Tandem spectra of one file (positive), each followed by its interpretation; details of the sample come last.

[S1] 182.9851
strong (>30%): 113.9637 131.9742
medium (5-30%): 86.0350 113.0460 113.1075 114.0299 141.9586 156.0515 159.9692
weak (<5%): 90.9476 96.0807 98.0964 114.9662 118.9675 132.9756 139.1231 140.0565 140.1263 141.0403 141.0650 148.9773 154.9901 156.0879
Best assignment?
Reads as inorganic or metal-containing ion. (p = 0.80). tR 2.9 min.

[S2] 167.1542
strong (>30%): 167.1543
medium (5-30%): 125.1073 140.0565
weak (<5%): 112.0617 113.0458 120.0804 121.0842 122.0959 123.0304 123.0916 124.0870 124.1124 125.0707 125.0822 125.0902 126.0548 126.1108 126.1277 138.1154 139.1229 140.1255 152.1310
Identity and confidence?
Ion formula C10H19N2+; adduct and structure open. This scan alone may not settle the call. tR 2.9 min.

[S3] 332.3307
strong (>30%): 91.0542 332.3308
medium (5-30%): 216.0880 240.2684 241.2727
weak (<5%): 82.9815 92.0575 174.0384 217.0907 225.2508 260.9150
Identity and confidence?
Tentatively Benzyl-dimethyl-tetradecylammonium, CCCCCCCCCCCCCC[N+](C)(C)Cc1ccccc1 or a related isomer (C23H42N, [M]+). This scan alone may not settle the call. (p = 0.59). tR 3.1 min.
Structure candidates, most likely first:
- 0.59 Benzyl-dimethyl-tetradecylammonium, CCCCCCCCCCCCCC[N+](C)(C)Cc1ccccc1 as [M]+
- 0.04 Piptamine(antibiotic), CCCCCCCCCCCCCCCN(C)Cc1ccccc1 as [M+H]+
- 0.03 N-benzylhexadecan-1-amine, CCCCCCCCCCCCCCCCNCc1ccccc1 as [M+H]+
- 0.34 not listed
Peaks:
- 332.3308 precursor
- 240.2684 C16H34N+ (loss of C7H8)
- 91.0542 C7H7+

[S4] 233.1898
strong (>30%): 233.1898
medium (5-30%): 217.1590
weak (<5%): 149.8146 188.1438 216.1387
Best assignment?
Ion C16H25O+, likely [M+H]+ of C16H24O; structure open. (p = 0.77). tR 3.2 min.
Structure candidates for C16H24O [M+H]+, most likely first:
- 0.11 1-(2,6,6-Trimethyl-2-cyclohexen-1-yl)-1,6-heptadien-3-one, C=CCCC(=O)C=CC1C(C)=CCCC1(C)C
- 0.89 not listed
Peaks:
- 233.1898 precursor
- 217.1590 C15H21O+ (loss of CH4)

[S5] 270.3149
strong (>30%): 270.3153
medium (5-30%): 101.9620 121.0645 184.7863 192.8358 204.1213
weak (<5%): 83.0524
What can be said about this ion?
Best ion formula, uncertain: C18H40N+. This scan alone may not settle the call. tR 3.5 min.

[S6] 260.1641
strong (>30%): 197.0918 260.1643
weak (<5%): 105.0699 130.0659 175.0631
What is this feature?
Ion formula C16H22NO2+; adduct and structure open. This scan alone may not settle the call. tR 3.6 min.

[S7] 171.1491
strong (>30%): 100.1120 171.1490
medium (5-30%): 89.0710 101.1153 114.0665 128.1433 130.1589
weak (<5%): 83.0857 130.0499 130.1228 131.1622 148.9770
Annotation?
Ion C9H19N2O+, likely [M+H]+ of C9H18N2O; structure open. This scan alone may not settle the call. (p = 0.85). tR 3.7 min.
Structure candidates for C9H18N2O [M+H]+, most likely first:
- 0.07 1-Cyclohexyl-3-ethylurea, CCNC(=O)NC1CCCCC1
- 0.04 2-amino-N-cyclohexylpropanamide, CC(N)C(=O)NC1CCCCC1
- 0.03 1-(3-cyclopropylpropyl)-3-ethylurea, CCNC(=O)NCCCC1CC1
- 0.86 not listed
Peaks:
- 171.1490 precursor
- 128.1433 C8H18N+ (loss of HNCO)
- 100.1120 C6H14N+ (loss of C3H5NO)
- 89.0710 C3H9N2O+ (loss of C6H10)

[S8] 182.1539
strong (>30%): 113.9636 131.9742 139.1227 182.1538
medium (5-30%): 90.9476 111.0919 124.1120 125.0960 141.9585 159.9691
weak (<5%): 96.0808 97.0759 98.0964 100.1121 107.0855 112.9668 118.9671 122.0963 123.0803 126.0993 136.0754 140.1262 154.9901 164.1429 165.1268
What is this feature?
Best ion formula, uncertain: C11H20NO+. Much of the strong signal is not assigned to this ion. tR 3.8 min.

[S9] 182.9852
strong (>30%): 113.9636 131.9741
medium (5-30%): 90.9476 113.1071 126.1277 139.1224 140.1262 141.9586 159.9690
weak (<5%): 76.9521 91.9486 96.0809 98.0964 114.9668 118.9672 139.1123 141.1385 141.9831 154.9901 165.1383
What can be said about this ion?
Reads as inorganic or metal-containing ion. (p = 0.80). tR 3.9 min.

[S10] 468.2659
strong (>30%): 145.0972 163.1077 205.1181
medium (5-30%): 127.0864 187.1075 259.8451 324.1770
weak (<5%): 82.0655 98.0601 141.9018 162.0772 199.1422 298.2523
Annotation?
Likely Tobramycin, NCC1OC(OC2C(N)CC(N)C(OC3OC(CO)C(O)C(N)C3O)C2O)C(N)CC1O (C18H37N5O9, [M+H]+). Likely class: Organooxygen compounds. (p = 0.87). tR 4.6 min.
Structure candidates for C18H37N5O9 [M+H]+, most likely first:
- 0.87 Tobramycin, NCC1OC(OC2C(N)CC(N)C(OC3OC(CO)C(O)C(N)C3O)C2O)C(N)CC1O
- 0.13 not listed
Peaks:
- 324.1770 C12H26N3O7+ (piece *OC1C(N)CC(N)C(OC2OC(CO)C(O)C(N)C2O)C1O)
- 205.1181 C8H17N2O4+
- 187.1075 C8H15N2O3+
- 163.1077 C6H15N2O3+ (piece *OC1OC(CN)C(O)CC1N)
- 162.0772 C7H8N5+
- 145.0972 C6H13N2O2+ (piece *C1OC(CN)C(O)CC1N)
- 127.0864 C6H11N2O+
- 98.0601 C5H8NO+
- 82.0655 C5H8N+

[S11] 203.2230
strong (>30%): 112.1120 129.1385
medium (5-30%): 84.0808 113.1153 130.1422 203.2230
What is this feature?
Spermine, NCCCNCCCCNCCCN or a close isomer (C10H26N4, [M+H]+). tR 4.6 min.

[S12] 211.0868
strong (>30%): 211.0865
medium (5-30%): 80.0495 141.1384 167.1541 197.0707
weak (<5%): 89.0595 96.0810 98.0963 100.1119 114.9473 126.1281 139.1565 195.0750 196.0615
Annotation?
Best ion formula, uncertain: C13H11N2O+. tR 4.7 min.

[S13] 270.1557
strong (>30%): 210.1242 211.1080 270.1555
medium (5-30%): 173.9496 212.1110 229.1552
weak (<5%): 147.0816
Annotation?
Ion C11H20N5O3+, likely [M+H]+ of C11H19N5O3; structure open. This scan alone may not settle the call. (p = 0.86). tR 5.1 min.
Peaks:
- 270.1555 precursor
- 211.1080 C10H15N2O3+ (loss of CH5N3)
- 210.1242 C10H16N3O2+ (loss of CH4N2O)

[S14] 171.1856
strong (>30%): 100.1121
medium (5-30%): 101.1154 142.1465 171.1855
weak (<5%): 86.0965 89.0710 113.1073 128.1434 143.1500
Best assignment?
Ion C10H23N2+, likely [M+H]+ of C10H22N2; structure open. (p = 0.88). tR 5.2 min.
Peaks:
- 171.1855 precursor
- 113.1073 C6H13N2+ (loss of C4H10)
- 100.1121 C6H14N+ (loss of C4H9N)

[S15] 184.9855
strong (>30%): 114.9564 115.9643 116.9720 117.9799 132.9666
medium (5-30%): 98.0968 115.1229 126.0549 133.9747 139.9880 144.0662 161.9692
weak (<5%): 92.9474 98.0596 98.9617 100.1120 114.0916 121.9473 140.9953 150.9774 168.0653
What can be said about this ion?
Reads as inorganic or metal-containing ion. (p = 0.80). tR 5.4 min.

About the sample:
Organism: Homo sapiens
Acquired on: Q Exactive
Sample: extract: methanol, then water/methanol 4:1; method: HILIC positive DDA Q Exactive; material: sputum; clinical group: cystic fibrosis; treatment: tobramycin
Data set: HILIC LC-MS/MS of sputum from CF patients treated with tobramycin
